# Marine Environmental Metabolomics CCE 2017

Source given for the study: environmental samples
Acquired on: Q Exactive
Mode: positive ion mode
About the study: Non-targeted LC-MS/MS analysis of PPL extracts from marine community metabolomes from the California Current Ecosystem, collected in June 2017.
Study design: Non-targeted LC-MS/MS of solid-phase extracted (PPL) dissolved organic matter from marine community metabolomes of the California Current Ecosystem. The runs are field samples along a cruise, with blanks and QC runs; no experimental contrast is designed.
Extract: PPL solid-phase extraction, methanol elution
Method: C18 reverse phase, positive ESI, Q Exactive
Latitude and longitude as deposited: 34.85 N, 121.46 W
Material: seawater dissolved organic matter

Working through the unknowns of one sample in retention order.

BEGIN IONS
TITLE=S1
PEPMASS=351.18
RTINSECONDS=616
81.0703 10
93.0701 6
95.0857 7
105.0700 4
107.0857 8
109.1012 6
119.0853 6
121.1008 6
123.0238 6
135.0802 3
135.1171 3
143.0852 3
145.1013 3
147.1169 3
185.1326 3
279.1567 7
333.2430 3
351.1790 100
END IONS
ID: Low-mass fragments fit 147.1169 C11H15+, 143.0852 C11H11+, 135.1171 C10H15+, 121.1008 C9H13+, 119.0853 C9H11+, 109.1012 C8H13+, 107.0857 C8H11+, 105.0700 C8H9+, 95.0857 C7H11+, 93.0701 C7H9+, 81.0703 C6H9+.

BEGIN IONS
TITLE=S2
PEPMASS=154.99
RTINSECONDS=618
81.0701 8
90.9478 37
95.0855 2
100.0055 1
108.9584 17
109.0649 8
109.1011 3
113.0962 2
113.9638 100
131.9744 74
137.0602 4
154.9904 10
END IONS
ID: Probably not a sample metabolite as such: iron adduct ion, FeC4H7N2O+. Confidence 0.92.

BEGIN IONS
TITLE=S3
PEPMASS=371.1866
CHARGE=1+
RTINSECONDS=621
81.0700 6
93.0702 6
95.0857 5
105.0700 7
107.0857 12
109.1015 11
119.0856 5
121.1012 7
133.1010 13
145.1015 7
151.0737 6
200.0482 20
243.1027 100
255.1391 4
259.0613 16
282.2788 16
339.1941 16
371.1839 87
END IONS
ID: Low-mass fragments fit 121.1012 C9H13+, 119.0856 C9H11+, 109.1015 C8H13+, 107.0857 C8H11+, 105.0700 C8H9+, 95.0857 C7H11+, 93.0702 C7H9+, 81.0700 C6H9+.
